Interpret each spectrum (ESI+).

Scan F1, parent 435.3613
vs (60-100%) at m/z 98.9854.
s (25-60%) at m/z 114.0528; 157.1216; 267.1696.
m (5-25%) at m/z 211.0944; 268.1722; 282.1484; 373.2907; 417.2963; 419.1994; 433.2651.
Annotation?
Ion formula probably C24H52O4P+. It comes off at 590 s.

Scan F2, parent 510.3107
vs (60-100%) at m/z 510.3104 [precursor].
s (25-60%) at m/z 248.1636 [C15H22NO2+].
m (5-25%) at m/z 508.5450.
w (0-5%) at m/z 109.0997 [C8H13+]; 132.0744; 169.1226 [C10H17O2+]; 188.0010; 199.0937; 199.7911; 238.2538; 249.1661; 254.2444; 257.2718; 257.8778; 267.1135 [C16H15N2O2+]; 271.2195; 272.2603; 272.8031; 281.2726; 281.3031; 281.8062; 282.2599; 283.2809; 284.2843; 326.8203; 354.3710; 393.2471; 398.1890; 399.1993; 409.3895; 422.7989; 465.3293; 507.4503; 507.5134; 507.8155.
Annotation?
C33H40N3O2+; most likely C33H39N3O2 as [M+H]+. No structure assigned. A better scan would help confirm this. It comes off at 592 s.
Possible structures for C33H39N3O2 [M+H]+ (probability): Cyasorb, CCCCCCCCOc1ccc(-c2nc(-c3ccc(C)cc3C)nc(-c3ccc(C)cc3C)n2)c(O)c1 0.29; Cc1ccc(-c2nc(-c3ccc(C)cc3C)nc(-c3ccc(OCCCCCC(C)C)cc3O)n2)c(C)c1 0.05; none of these 0.66

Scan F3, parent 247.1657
vs (60-100%) at m/z 124.0876 [C6H10N3+ (C6H9N3 lost)]; 247.1649 [precursor].
m (5-25%) at m/z 206.1435.
w (0-5%) at m/z 107.0591; 107.9679; 125.0870; 148.0848; 165.1118 [C8H13N4+ (C4H6N2 lost)]; 189.1114.
What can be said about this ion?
Ion formula probably C12H19N6+. It comes off at 595 s.

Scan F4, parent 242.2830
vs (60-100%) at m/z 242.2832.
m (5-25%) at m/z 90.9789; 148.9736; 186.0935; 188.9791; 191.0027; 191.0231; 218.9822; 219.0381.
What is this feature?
Ion formula probably C16H36N+. It comes off at 595 s.

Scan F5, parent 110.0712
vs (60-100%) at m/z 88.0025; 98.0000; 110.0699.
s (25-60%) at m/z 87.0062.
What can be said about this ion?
C5H8N3+; most likely C5H7N3 as [M+H]+. No structure assigned. Much of the strong signal is not assigned to this ion. It comes off at 597 s.

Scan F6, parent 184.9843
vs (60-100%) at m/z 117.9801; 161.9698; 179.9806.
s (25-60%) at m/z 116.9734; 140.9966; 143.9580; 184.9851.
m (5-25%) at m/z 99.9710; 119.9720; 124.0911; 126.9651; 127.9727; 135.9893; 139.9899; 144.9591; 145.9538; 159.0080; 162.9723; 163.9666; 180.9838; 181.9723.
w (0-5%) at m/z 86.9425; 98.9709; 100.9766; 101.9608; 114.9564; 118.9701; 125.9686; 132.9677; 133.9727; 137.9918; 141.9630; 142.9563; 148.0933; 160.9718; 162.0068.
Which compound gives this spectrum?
Likely inorganic or metal-containing ion. It comes off at 598 s.

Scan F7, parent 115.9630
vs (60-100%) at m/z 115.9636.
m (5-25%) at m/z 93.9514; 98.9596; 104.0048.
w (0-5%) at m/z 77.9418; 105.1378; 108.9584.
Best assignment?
Likely inorganic or metal-containing ion. A better scan would help confirm this. It comes off at 598 s.

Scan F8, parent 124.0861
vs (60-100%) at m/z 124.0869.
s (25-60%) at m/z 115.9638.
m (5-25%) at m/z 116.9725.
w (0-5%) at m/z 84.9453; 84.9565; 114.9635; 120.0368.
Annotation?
Ion formula probably C6H10N3+. It comes off at 598 s.

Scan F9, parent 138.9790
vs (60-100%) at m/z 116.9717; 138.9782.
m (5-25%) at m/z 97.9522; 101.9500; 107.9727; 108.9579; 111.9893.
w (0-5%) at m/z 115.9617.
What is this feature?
Likely inorganic or metal-containing ion. It comes off at 598 s.

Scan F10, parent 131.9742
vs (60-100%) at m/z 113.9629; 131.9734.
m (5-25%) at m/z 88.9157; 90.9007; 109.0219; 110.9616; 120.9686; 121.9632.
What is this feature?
Likely inorganic or metal-containing ion. It comes off at 600 s.

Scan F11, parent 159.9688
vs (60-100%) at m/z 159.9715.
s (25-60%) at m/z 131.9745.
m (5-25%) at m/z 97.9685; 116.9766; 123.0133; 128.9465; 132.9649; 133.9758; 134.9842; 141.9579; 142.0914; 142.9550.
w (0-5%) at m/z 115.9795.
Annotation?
Losses from the precursor: H2O to 141.9579, CO to 131.9745, CO2 to 115.9795. It comes off at 601 s.

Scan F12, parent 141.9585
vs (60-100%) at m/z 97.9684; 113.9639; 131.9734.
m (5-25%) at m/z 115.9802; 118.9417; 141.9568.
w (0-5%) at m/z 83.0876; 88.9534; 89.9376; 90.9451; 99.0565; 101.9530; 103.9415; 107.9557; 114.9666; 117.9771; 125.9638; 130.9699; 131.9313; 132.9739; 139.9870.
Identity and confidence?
Likely inorganic or metal-containing ion. It comes off at 601 s.

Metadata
Organism: Homo sapiens
MS platform: maXis
Preparation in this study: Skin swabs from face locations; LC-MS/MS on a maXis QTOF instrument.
Treatment: Colgate facial cleanser
Material: facial skin swab
Time: day 1, 24 hours after first use
Study: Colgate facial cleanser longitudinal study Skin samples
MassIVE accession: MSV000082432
